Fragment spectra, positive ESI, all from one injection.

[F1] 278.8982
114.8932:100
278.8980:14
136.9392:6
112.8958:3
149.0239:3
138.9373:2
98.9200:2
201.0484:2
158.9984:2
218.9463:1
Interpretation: Reads as inorganic or metal-containing ion. Confidence 0.80. RT 23 s.

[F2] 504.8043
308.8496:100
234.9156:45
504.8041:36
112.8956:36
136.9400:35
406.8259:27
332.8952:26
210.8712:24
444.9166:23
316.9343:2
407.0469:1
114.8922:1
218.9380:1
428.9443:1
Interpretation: Reads as inorganic or metal-containing ion. Confidence 0.80. RT 26 s.

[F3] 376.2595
376.2612:100 (C21H34N3O3+ precursor)
302.1882:19
292.2037:10 (C16H26N3O2+ loss of C5H8O)
293.1876:10 (C16H25N2O3+ loss of C5H9N)
275.1766:7 (C16H23N2O2+)
209.1300:7 (C11H17N2O2+)
218.1301:3 (C12H16N3O+)
358.2513:3 (C21H32N3O2+ loss of H2O)
57.0737:3
219.1147:2 (C12H15N2O2+)
208.1467:1
126.0567:1
191.1193:1 (C11H15N2O+)
125.0726:1
Interpretation: Tentatively CC(C)(C)C(=O)Nc1cc(NC(=O)C(C)(C)C)cc(NC(=O)C(C)(C)C)c1 (C21H33N3O3, [M+H]+). Confidence 0.70. RT 35 s.
Ranked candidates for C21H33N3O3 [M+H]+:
0.70 CC(C)(C)C(=O)Nc1cc(NC(=O)C(C)(C)C)cc(NC(=O)C(C)(C)C)c1
0.30 something else

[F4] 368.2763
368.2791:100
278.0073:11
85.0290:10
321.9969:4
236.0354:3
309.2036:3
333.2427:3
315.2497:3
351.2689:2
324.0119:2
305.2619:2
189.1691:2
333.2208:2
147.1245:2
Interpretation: Best ion formula, uncertain: C21H38NO4+. This scan alone may not settle the call. RT 40 s.

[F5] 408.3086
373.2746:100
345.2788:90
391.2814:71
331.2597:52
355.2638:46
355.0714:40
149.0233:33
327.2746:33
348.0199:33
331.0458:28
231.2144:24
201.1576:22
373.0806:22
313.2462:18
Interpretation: Mass differences fit H2O + NH3 to 373.2746. RT 51 s.

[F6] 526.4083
491.3728:100 (C30H51O5+ loss of H2O + NH3)
509.3838:63 (C30H53O6+ loss of NH3)
473.3649:31 (C30H49O4+ loss of 2 H2O + NH3)
327.2006:30
249.1862:16 (C16H25O2+)
453.1671:12
177.1137:8
267.1916:8
317.2473:7
455.3580:7
431.3440:6
381.2806:6
377.2665:6
133.0865:6
Interpretation: Best ion formula, uncertain: C30H56NO6+. Confidence 0.53. RT 52 s.

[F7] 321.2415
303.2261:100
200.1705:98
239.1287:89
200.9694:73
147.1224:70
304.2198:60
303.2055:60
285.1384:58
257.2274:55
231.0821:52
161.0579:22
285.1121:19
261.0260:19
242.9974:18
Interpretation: Mass differences fit CH2O2 + H2O to 257.2274. RT 58 s.

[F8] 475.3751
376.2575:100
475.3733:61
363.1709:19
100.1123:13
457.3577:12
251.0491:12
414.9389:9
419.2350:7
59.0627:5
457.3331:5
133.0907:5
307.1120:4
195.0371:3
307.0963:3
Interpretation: Formula candidates: C25H51N2O6+ 0.08. Small ions: 100.1123 C6H14N+. RT 59 s.

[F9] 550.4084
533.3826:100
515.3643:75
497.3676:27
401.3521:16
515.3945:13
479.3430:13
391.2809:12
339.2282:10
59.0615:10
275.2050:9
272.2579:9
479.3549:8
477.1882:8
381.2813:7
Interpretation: Mass differences fit NH3 to 533.3826. Small ions: 59.0615 C2H7N2+. RT 60 s.

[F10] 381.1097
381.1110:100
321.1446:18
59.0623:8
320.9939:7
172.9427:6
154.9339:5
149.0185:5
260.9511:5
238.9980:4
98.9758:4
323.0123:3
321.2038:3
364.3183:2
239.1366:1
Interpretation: Best ion formula, uncertain: C20H22KO5+. This ion alone may not settle the call. RT 62 s.

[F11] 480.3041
339.2883:100 (C21H39O3+)
480.3094:83 (C23H47NO7P+ precursor)
462.2953:11 (C23H45NO6P+ loss of H2O)
281.0513:5
308.2961:5 (C20H38NO+)
463.3431:4
223.0649:4
371.1011:3
463.3701:3
267.0050:2
445.3327:2
427.3166:2
338.2105:2
463.1932:2
Interpretation: Likely formula C23H46NO7P ([M+H]+, ion C23H47NO7P+). This scan alone may not settle the call. Confidence 0.91. RT 110 s.

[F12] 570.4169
512.3577:100
511.2749:29
570.4126:21
511.3582:18
535.4243:17
371.2234:14
184.0701:11
553.4192:10
540.3257:10
104.1077:8
133.0863:7 (C6H13O3+)
371.2373:7
510.3569:6
89.0608:6 (C4H9O2+)
Interpretation: Best ion formula, uncertain: C28H60NO10+. The call may need more than this one scan. Confidence 0.62. RT 126 s.
Ranked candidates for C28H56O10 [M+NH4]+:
0.37 CCCCCCCCCCCC(=O)OCCOCCOCCOCCOCCOCCOCCOCCO
0.63 something else

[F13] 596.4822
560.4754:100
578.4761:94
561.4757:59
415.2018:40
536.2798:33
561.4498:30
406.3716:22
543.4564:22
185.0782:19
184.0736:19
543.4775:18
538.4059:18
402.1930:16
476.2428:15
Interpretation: Mass differences fit H2O to 578.4761, H2O + NH3 to 561.4498. RT 126 s.

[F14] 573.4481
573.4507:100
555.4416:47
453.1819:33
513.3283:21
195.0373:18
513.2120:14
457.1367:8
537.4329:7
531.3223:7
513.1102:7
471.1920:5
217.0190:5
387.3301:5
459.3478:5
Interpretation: Best ion formula, uncertain: C36H61O5+. RT 134 s.

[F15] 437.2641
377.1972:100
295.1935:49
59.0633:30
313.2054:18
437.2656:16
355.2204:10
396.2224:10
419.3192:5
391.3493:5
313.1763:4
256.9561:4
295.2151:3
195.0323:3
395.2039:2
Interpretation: Formula candidates: C23H37N2O6+ 0.08. RT 135 s.

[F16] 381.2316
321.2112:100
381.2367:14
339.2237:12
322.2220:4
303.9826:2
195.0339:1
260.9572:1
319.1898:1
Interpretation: Mass differences fit C2H2O to 339.2237, C2H4O2 to 321.2112. RT 158 s.

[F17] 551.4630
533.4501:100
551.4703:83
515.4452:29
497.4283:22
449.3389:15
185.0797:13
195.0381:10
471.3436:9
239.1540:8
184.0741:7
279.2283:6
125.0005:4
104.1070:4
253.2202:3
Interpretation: Formula candidates: C29H63N2O7+ 0.12. Mass differences fit 2 H2O to 515.4452. RT 177 s.

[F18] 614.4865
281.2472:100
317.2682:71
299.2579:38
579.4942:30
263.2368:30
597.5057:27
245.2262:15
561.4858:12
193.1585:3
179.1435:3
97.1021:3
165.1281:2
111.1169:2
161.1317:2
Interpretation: Formula candidates: C37H64N3O4+ 0.13. RT 178 s.

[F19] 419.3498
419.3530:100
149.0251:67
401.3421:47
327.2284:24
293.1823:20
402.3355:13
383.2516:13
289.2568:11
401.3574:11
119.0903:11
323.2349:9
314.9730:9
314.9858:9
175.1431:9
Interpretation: Likely formula C27H46O3 ([M+H]+, ion C27H47O3+). RT 193 s.

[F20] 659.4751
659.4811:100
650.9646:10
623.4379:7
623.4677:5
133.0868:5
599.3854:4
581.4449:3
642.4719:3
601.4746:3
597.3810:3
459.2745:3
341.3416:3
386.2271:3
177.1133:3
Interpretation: Small ions: 133.0868 C6H13O3+. Possible markers: 133.0868 (polyethylene glycol unit). RT 217 s.

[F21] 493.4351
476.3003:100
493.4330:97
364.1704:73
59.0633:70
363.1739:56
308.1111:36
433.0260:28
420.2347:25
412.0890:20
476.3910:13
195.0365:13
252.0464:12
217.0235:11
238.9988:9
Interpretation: Best ion formula, uncertain: C30H57N2O3+. This ion alone may not settle the call. Much of the strong signal is not assigned to this ion. RT 246 s.

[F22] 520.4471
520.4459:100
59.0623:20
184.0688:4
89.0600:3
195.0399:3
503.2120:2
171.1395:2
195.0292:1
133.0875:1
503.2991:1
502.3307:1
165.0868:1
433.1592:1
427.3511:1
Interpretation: Small ions: 171.1395 C10H19O2+, 89.0600 C4H9O2+. Possible markers: 89.0600 (polyethylene glycol unit). RT 257 s.

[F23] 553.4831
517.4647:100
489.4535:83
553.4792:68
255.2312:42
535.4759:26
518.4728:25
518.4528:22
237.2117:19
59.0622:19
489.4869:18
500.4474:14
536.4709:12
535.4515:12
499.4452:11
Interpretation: Mass differences fit H2O to 535.4759, 2 H2O to 517.4647. RT 257 s.

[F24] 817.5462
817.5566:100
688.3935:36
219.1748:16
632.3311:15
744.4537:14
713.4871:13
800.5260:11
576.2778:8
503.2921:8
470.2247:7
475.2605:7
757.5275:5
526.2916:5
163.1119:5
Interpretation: Mass differences fit NH3 to 800.5260, C2H4O2 to 757.5275. RT 311 s.

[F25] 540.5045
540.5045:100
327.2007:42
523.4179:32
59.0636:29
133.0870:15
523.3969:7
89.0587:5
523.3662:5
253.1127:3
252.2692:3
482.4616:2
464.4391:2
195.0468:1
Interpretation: Small ions: 133.0870 C6H13O3+, 89.0587 C4H9O2+. Possible markers: 133.0870 (polyethylene glycol unit). RT 335 s.

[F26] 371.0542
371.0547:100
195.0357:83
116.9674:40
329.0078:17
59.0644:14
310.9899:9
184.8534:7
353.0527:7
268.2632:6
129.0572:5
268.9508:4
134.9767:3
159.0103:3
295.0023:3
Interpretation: Reads as metal adduct ion. Confidence 0.78. RT 373 s.

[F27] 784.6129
184.0733:100 (C5H15NO4P+)
185.0763:42
186.0777:17
782.0490:8
125.0000:4
Interpretation: Best ion formula, uncertain: C45H87NO7P+. This scan alone may not settle the call. Confidence 0.61. RT 379 s.

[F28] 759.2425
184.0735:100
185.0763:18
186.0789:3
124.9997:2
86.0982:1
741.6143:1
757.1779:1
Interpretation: Formula candidates: C48H36N2NaO6+ 0.12. RT 406 s.

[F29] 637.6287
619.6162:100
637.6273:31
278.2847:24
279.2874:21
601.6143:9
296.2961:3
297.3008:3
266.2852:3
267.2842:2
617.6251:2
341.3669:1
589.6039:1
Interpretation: Formula candidates: C45H81O+ 0.45. RT 517 s.

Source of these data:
Species: Homo sapiens
Sample metadata: material: fasted plasma; method: positive mode QTOF; clinical group: healthy control
Dataset: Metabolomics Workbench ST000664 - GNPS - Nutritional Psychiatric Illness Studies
